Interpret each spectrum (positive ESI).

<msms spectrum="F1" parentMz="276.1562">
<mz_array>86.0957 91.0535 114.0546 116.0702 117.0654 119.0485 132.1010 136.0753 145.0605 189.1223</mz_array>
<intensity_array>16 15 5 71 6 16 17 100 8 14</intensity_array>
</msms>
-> By mass alone: 116.0702 C5H10NO2+, 114.0546 C5H8NO2+, 86.0957 C5H12N+. Formula candidates: C11H22N3O5+ 0.09. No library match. RT 37 s.

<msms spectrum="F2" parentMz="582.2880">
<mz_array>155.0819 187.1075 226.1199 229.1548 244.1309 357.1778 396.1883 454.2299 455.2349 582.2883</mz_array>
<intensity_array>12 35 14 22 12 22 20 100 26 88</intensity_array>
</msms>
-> C25H40N7O9+; most likely C25H39N7O9 as [M+H]+. No structure assigned. (p = 0.74). RT 38 s.
Annotated peaks: m/z 155.0819 C7H11N2O2+; m/z 187.1075 C8H15N2O3+; m/z 229.1548 C11H21N2O3+; m/z 454.2299 C20H32N5O7+; m/z 582.2883 C25H40N7O9+ precursor
Possible structures for C25H39N7O9 [M+H]+ (probability): CC(N)C(=O)NCC(=O)N1CCCC1C(=O)N1CC(O)CC1C(=O)NCC(=O)N1CCCC1C(=O)NC(C)C(=O)O (in silico): 0.16; other: 0.84

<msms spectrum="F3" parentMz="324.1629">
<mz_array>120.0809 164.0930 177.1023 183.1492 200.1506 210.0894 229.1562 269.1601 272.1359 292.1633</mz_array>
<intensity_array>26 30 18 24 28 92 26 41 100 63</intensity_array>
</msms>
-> No confident formula. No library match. RT 44 s.

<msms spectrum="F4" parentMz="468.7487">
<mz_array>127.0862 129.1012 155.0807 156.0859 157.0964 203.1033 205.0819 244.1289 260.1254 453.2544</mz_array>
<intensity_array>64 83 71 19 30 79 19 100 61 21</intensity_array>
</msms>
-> No confident formula. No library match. RT 70 s.

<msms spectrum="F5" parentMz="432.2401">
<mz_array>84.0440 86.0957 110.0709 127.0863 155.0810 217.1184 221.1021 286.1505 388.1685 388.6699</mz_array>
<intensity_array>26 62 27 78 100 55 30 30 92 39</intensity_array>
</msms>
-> By mass alone: 86.0957 C5H12N+, 84.0440 C4H6NO+. No confident formula. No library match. RT 130 s.

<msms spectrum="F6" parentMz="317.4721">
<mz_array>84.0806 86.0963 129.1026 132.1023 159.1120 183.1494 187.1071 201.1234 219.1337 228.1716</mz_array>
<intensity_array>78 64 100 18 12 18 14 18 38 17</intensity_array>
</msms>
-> By mass alone: 86.0963 C5H12N+, 84.0806 C5H10N+. No confident formula. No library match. RT 135 s.

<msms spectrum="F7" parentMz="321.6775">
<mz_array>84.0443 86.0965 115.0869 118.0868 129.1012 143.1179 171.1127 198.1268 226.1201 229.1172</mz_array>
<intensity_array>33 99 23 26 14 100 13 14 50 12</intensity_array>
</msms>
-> By mass alone: 118.0868 C5H12NO2+, 115.0869 C5H11N2O+, 86.0965 C5H12N+, 84.0443 C4H6NO+. No confident formula. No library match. RT 146 s.

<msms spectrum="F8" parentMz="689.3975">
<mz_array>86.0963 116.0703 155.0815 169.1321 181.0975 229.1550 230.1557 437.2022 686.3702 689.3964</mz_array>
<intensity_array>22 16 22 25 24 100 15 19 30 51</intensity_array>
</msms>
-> By mass alone: 116.0703 C5H10NO2+, 86.0963 C5H12N+. No confident formula. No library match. RT 166 s.

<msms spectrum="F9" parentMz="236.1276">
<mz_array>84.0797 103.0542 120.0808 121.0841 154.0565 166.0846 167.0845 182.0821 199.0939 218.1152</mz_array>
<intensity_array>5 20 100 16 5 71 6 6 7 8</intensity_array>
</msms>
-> [M+H]+ of C13H17NO3; a weak lead is Phe-C4:0, CCCC(=O)NC(Cc1ccccc1)C(=O)O or something close to it. A better scan would help confirm this. (p = 0.54). RT 171 s.
Annotated peaks: m/z 84.0797 C5H10N+; m/z 103.0542 C8H7+; m/z 166.0846 C9H12NO2+; m/z 182.0821 C9H12NO3+
Possible structures for C13H17NO3 [M+H]+ (probability): Phe-C4:0, CCCC(=O)NC(Cc1ccccc1)C(=O)O: 0.38; 2-(2-methylpropanoylamino)-3-phenylpropanoic acid, CC(C)C(=O)NC(Cc1ccccc1)C(=O)O: 0.07; other: 0.55

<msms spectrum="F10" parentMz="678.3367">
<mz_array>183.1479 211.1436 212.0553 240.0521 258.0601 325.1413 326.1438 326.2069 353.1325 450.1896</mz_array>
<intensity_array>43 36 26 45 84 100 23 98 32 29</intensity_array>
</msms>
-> No confident formula. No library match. RT 184 s.

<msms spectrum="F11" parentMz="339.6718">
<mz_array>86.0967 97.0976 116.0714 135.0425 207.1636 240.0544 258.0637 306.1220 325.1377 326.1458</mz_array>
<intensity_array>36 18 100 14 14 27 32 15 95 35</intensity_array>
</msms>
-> By mass alone: 116.0714 C5H10NO2+, 86.0967 C5H12N+. No confident formula. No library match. RT 184 s.

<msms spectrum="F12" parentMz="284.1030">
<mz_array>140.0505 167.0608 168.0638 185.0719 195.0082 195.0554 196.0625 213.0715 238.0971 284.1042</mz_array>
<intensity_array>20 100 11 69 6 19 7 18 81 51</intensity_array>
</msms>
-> Tentatively 2-(9H-pyrido[3,4-b]indole-3-carbonylamino)propanoic acid, CC(NC(=O)c1cc2c(cn1)[nH]c1ccccc12)C(=O)O (C15H13N3O3, [M+H]+). (p = 0.60). RT 195 s.
Annotated peaks: m/z 167.0608 C11H7N2+; m/z 185.0719 C11H9N2O+; m/z 195.0554 C12H7N2O+; m/z 238.0971 C14H12N3O+; m/z 284.1042 C15H14N3O3+ precursor
Possible structures for C15H13N3O3 [M+H]+ (probability): 2-(9H-pyrido[3,4-b]indole-3-carbonylamino)propanoic acid, CC(NC(=O)c1cc2c(cn1)[nH]c1ccccc12)C(=O)O: 0.60; CC(NC(=O)c1nccc2c1[nH]c1ccccc12)C(=O)O (in silico): 0.05; other: 0.35

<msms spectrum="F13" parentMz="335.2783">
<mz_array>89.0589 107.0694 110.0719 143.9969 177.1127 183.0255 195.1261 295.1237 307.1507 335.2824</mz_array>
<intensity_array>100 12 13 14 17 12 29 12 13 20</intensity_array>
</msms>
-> Ion formula probably C18H39O5+. (p = 0.56). RT 285 s.
Annotated peaks: m/z 107.0694 C4H11O3+; m/z 335.2824 C18H39O5+ precursor
Possible structures for C18H38O5 [M+H]+ (probability): 2-[2-[2-(2-decoxyethoxy)ethoxy]ethoxy]ethanol, CCCCCCCCCCOCCOCCOCCOCCO: 0.38; other: 0.62

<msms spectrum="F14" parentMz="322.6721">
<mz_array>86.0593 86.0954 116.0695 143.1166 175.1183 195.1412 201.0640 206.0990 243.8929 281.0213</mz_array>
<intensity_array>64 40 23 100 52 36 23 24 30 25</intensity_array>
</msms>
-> By mass alone: 116.0695 C5H10NO2+, 86.0954 C5H12N+, 86.0593 C4H8NO+. No confident formula. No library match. RT 590 s.

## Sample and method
Study organism: Homo sapiens
Acquired on: maXis
Preparation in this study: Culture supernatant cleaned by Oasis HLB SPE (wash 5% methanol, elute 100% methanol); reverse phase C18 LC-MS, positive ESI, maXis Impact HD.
Medium: brain heart infusion broth
Strain: Bacteroides sp. 3 1 19
Setting: aerobic
Extract: SPE, 100% methanol elution
Material: culture supernatant
Method: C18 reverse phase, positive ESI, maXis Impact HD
Dataset: HMP cultures full set
